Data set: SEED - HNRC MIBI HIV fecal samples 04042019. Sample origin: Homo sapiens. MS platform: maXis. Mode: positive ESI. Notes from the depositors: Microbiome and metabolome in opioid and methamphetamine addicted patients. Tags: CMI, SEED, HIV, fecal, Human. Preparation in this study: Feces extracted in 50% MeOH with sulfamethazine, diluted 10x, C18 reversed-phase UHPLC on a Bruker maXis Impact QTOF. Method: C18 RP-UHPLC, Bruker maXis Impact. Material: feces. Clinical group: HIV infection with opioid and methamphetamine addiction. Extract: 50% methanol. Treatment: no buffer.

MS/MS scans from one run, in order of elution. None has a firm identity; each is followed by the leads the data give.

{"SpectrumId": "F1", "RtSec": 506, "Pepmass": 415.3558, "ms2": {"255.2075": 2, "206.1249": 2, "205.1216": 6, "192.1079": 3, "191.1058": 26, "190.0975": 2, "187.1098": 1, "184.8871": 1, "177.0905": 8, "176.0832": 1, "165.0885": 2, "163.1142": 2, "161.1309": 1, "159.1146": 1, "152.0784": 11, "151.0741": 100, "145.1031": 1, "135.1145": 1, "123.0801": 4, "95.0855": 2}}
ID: C28H47O2+; most likely C28H46O2 as [M+H]+. No structure assigned. Class: Prenol lipids. (p = 0.70).
Possible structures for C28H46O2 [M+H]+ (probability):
- 28% CC(C)=CCCC(C)CCCC(C)CCCC1(C)CCc2cc(O)c(C)c(C)c2O1
- 13% CC(C)=CCCC(C)CCCC(C)CCCC1(C)CCc2c(C)c(O)cc(C)c2O1
- 59% none of these
Peak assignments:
- m/z 205.1216 C13H17O2+
- m/z 191.1058 C12H15O2+
- m/z 177.0905 C11H13O2+
- m/z 151.0741 C9H11O2+

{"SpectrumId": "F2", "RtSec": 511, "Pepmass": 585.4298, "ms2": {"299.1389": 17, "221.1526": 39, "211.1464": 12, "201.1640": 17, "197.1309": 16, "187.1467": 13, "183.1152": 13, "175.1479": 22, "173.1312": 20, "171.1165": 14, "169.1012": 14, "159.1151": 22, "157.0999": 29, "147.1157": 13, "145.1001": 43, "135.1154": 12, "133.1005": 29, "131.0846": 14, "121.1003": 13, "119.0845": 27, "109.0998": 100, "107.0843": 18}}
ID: C40H57O3+; most likely C40H56O3 as [M+H]+. No structure assigned. (p = 0.81).
Possible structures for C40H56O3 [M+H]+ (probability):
- 24% Antheraxanthin, CC(C=CC=C(C)C=CC1=C(C)CC(O)CC1(C)C)=CC=CC=C(C)C=CC=C(C)C=CC12OC1(C)CC(O)CC2(C)C
- 21% capsanthin, CC(C=CC=C(C)C=CC(=O)C1(C)CC(O)CC1(C)C)=CC=CC=C(C)C=CC=C(C)C=CC1=C(C)CC(O)CC1(C)C
- 4% CC(=O)CCCC(C)(C)C(=O)C=CC(C)=CC=CC(C)=CC=CC=C(C)C=CC=C(C)C=CC12OC1(C)CCCC2(C)C
- 51% none of these
Peak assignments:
- m/z 221.1526 C14H21O2+
- m/z 211.1464 C16H19+
- m/z 197.1309 C15H17+
- m/z 187.1467 C14H19+
- m/z 183.1152 C14H15+
- m/z 173.1312 C13H17+
- m/z 171.1165 C13H15+
- m/z 159.1151 C12H15+
- m/z 157.0999 C12H13+
- m/z 147.1157 C11H15+
- m/z 145.1001 C11H13+
- m/z 135.1154 C10H15+
- m/z 133.1005 C10H13+
- m/z 131.0846 C10H11+
- m/z 121.1003 C9H13+
- m/z 119.0845 C9H11+
- m/z 109.0998 C8H13+
- m/z 107.0843 C8H11+

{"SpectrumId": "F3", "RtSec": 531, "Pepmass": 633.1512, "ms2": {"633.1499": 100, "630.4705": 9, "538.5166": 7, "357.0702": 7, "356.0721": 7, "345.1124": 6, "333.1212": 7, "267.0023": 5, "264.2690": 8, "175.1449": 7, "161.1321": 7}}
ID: Likely siloxane background ion. This scan alone may not settle the call. (p = 0.93)

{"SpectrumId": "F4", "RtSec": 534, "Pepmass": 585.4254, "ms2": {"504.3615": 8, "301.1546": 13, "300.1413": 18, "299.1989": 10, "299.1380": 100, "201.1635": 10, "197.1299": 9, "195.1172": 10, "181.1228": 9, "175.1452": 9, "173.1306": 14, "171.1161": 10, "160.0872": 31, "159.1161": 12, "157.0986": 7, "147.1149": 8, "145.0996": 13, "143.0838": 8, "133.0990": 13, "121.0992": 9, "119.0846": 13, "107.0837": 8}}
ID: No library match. No confident formula. Low-mass fragments fit 173.1306 C13H17+, 171.1161 C13H15+, 159.1161 C12H15+, 147.1149 C11H15+, 145.0996 C11H13+, 143.0838 C11H11+, 119.0846 C9H11+.

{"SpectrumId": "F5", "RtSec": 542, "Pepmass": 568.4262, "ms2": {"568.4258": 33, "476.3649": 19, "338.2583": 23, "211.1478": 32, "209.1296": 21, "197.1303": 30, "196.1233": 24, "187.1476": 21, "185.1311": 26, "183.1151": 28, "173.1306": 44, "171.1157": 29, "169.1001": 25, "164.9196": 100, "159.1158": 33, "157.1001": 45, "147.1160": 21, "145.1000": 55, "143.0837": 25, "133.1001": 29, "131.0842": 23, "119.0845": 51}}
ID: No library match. No confident formula. Low-mass fragments fit 173.1306 C13H17+, 171.1157 C13H15+, 169.1001 C13H13+, 159.1158 C12H15+, 157.1001 C12H13+, 147.1160 C11H15+, 145.1000 C11H13+, 143.0837 C11H11+, 133.1001 C10H13+, 131.0842 C10H11+, 119.0845 C9H11+.

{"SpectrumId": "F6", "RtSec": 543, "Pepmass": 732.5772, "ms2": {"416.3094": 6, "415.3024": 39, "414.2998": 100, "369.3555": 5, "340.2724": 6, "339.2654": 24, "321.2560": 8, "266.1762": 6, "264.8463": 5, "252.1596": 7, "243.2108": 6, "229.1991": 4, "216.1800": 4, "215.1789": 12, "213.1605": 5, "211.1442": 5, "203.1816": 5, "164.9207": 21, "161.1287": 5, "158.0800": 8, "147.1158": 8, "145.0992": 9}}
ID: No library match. No confident formula. Low-mass fragments fit 158.0800 C7H12NO3+, 147.1158 C11H15+, 145.0992 C11H13+.

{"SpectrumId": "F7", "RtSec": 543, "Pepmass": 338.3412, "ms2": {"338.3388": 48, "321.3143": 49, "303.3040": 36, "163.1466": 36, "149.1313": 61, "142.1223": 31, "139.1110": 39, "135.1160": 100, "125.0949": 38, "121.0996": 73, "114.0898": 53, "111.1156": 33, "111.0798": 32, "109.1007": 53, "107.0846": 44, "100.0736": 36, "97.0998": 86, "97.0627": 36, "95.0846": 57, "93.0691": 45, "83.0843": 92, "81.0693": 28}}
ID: C22H44NO+; most likely C22H43NO as [M+H]+. No structure assigned. (p = 0.96).
Peak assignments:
- m/z 338.3388 C22H44NO+ precursor
- m/z 321.3143 C22H41O+ loss of NH3
- m/z 303.3040 C22H39+ loss of H2O + NH3
- m/z 163.1466 C12H19+ loss of C10H25NO
- m/z 149.1313 C11H17+ loss of C11H27NO
- m/z 142.1223 C8H16NO+ loss of C14H28
- m/z 139.1110 C9H15O+ loss of C13H29N
- m/z 135.1160 C10H15+
- m/z 125.0949 C8H13O+
- m/z 121.0996 C9H13+
- m/z 114.0898 C6H12NO+
- m/z 111.1156 C8H15+
- m/z 111.0798 C7H11O+
- m/z 109.1007 C8H13+
- m/z 107.0846 C8H11+
- m/z 97.0998 C7H13+
- m/z 95.0846 C7H11+
- m/z 93.0691 C7H9+
- m/z 83.0843 C6H11+
- m/z 81.0693 C6H9+

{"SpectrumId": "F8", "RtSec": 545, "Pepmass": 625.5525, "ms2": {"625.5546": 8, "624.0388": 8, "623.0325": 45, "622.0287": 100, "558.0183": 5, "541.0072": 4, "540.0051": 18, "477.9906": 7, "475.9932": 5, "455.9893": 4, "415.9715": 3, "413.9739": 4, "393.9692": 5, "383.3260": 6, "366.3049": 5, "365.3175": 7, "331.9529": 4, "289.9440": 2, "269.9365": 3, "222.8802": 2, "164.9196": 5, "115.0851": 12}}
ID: Ion formula C37H73N2O5+; adduct and structure open. Much of the strong signal is not assigned to this ion.

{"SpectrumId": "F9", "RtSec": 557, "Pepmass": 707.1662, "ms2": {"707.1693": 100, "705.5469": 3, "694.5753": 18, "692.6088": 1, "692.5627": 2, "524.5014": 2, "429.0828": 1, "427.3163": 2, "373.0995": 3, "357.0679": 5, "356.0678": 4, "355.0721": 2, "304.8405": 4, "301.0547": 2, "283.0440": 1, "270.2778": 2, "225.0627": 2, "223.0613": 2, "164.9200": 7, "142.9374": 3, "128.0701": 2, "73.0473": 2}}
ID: Likely siloxane background ion. This scan alone may not settle the call. (p = 0.93)

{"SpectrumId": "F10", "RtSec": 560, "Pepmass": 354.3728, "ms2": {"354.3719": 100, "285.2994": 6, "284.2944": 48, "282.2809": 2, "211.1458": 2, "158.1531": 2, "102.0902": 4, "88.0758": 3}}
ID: Ion formula C23H48NO+; adduct and structure open. This scan alone may not settle the call.

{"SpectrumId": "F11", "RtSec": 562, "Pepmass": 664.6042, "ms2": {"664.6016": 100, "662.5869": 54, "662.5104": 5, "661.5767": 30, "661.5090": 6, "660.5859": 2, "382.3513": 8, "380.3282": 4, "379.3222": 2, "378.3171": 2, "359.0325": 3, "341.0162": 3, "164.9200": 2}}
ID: Likely inorganic or metal-containing ion. (p = 0.65)

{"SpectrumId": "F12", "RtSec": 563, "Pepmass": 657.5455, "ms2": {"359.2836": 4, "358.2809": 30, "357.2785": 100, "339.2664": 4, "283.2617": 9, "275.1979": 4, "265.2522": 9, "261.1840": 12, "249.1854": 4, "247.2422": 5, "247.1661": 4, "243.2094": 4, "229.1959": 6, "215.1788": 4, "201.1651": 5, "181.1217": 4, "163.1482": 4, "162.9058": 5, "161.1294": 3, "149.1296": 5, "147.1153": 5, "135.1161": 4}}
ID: Tentative composition C42H73O5+. This scan alone may not settle the call.

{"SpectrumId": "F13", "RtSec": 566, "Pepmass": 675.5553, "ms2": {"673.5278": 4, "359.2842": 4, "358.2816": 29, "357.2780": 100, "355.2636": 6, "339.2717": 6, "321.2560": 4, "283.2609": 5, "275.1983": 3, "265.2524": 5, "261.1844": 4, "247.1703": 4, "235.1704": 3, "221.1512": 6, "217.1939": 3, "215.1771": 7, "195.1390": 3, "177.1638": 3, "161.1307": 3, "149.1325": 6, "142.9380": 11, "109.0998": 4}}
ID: C42H75O6+; most likely C42H74O6 as [M+H]+. No structure assigned. This scan alone may not settle the call. (p = 0.78).
Possible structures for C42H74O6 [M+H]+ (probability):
- 11% CCCCCCC(O)CCCCCCCCCCC(=O)OC1CCC2(C)C(C1)CC(O)C1C2CCC2(C)C(C(C)CCC(=O)O)CCC12 (in silico)
- 4% CCCCCCCCCCCCCCCCCC(=O)OC1CCC2(C)C(C1)CC(O)C1C2CC(O)C2(C)C(C(C)CCC(=O)O)CCC12
- 85% none of these
Peak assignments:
- m/z 357.2780 C24H37O2+
- m/z 321.2560 C24H33+
- m/z 283.2609 C18H35O2+
- m/z 221.1512 C14H21O2+
- m/z 215.1771 C16H23+

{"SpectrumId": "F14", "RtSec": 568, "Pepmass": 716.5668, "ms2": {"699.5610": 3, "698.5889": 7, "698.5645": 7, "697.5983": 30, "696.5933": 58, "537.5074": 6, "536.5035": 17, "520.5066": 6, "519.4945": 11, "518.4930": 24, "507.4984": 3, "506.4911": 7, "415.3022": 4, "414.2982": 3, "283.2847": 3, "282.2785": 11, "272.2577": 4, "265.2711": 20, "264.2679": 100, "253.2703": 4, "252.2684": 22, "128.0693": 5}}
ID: Ion formula C40H78NO9+; adduct and structure open. This scan alone may not settle the call.

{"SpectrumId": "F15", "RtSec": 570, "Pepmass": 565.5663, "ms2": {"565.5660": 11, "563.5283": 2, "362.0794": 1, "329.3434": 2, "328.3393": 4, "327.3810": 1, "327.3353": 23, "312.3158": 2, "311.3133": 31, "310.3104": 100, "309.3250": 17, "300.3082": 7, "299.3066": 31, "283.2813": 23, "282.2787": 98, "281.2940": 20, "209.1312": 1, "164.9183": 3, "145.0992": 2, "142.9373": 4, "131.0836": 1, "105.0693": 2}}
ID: Tentative composition C36H73N2O2+. The call may need more than this one scan.

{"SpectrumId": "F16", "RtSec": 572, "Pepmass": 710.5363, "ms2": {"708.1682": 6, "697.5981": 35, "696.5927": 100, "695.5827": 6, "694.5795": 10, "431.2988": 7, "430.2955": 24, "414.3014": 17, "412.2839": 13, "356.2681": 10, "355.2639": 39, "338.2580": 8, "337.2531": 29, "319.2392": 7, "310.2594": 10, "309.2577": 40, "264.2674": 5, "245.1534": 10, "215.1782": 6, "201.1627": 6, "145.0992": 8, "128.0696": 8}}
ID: Ion formula C44H72NO6+; adduct and structure open. This scan alone may not settle the call.

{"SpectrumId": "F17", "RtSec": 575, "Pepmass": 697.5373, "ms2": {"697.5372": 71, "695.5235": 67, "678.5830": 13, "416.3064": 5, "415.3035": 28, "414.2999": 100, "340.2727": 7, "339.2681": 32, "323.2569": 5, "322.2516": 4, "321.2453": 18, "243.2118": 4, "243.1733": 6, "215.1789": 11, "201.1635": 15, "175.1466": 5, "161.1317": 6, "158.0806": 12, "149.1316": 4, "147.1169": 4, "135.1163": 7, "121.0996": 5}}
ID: Tentative composition C44H73O6+. Another ion of the same compound would help confirm this.

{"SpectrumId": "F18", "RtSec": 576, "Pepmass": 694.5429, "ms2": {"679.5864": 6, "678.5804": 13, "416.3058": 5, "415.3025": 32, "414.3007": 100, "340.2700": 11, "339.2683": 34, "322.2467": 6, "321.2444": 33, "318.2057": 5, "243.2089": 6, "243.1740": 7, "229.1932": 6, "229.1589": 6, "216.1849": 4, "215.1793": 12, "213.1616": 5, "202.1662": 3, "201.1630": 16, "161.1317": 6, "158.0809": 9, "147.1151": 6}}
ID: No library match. No confident formula. Low-mass fragments fit 161.1317 C12H17+, 147.1151 C11H15+.

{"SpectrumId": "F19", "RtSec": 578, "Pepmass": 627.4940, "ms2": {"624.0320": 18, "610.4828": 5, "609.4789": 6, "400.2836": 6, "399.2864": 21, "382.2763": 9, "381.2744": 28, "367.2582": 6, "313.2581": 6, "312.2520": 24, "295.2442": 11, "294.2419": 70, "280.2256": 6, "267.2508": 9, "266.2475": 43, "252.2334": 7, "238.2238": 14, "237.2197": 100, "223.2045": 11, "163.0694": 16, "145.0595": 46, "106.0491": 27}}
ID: C35H67N2O7+; most likely C35H66N2O7 as [M+H]+. No structure assigned. (p = 0.99).
Possible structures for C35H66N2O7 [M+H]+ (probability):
- 16% NAGlySer 14:0/16:0, CCCCCCCCCCCCCC(=O)OC(CCCCCCCC)CCCCCCC(=O)NCC(=O)NC(CO)C(=O)O
- 9% CCCCCCCCCCCCCC(=O)OC(CCCCCCCCCCCCC)CC(=O)NCC(=O)NC(CO)C(=O)O (in silico)
- 6% CC(C)CCCCCCCCCCC(=O)OC(CCCCCCCCCCC(C)C)CC(=O)NCC(=O)NC(CO)C(=O)O (in silico)
- 69% none of these
Peak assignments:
- m/z 609.4789 C35H65N2O6+ loss of H2O
- m/z 367.2582 C20H35N2O4+
- m/z 312.2520 C18H34NO3+
- m/z 294.2419 C18H32NO2+
- m/z 280.2256 C17H30NO2+
- m/z 237.2197 C16H29O+
- m/z 223.2045 C15H27O+
- m/z 163.0694 C5H11N2O4+
- m/z 145.0595 C5H9N2O3+
- m/z 106.0491 C3H8NO3+

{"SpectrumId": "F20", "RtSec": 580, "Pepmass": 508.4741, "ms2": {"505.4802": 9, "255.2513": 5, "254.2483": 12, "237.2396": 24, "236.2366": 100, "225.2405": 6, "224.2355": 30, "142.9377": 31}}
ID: Tentative composition C32H62NO3+. Another ion of the same compound would help confirm this. (p = 0.69).
Peak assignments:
- m/z 236.2366 C16H30N+
- m/z 224.2355 C15H30N+

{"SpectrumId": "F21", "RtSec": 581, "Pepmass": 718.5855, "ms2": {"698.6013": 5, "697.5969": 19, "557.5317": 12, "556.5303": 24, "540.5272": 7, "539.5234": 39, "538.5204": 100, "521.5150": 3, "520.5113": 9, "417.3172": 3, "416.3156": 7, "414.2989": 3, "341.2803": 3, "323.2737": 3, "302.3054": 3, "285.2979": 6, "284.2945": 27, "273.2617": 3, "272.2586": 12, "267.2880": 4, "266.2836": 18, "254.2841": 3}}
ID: Ion formula C40H80NO9+; adduct and structure open.

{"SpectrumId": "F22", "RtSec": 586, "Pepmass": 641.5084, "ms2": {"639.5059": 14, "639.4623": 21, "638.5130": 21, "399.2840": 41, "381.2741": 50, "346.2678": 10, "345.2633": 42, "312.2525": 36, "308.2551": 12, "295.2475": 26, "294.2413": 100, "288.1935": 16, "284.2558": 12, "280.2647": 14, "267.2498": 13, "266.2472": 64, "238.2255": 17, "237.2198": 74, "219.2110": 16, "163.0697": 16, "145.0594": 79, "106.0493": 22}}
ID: C36H69N2O7+; most likely C36H68N2O7 as [M+H]+. No structure assigned. (p = 0.97).
Possible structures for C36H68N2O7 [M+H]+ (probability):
- 21% Topostin D (D640), CCCCCCCCCCCCCC(CC(=O)NCC(=O)NC(CO)C(=O)O)OC(=O)CCCCCCCCCCCC(C)C
- 20% CC(C)CCCCCCCCCCCC(=O)OC(CCCCCCCCCCC(C)C)CC(=O)NCC(=O)NC(CO)C(=O)O
- 13% NAGlySer 15:0/16:0, CCCCCCCCCCCCCCC(=O)OC(CCCCCCCC)CCCCCCC(=O)NCC(=O)NC(CO)C(=O)O
- 46% none of these
Peak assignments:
- m/z 399.2840 C21H39N2O5+
- m/z 345.2633 C22H35NO2+•
- m/z 312.2525 C18H34NO3+
- m/z 308.2551 C19H34NO2+
- m/z 294.2413 C18H32NO2+
- m/z 288.1935 C18H26NO2+
- m/z 284.2558 C17H34NO2+
- m/z 266.2472 C17H32NO+
- m/z 237.2198 C16H29O+
- m/z 163.0697 C5H11N2O4+
- m/z 145.0594 C5H9N2O3+
- m/z 106.0493 C3H8NO3+
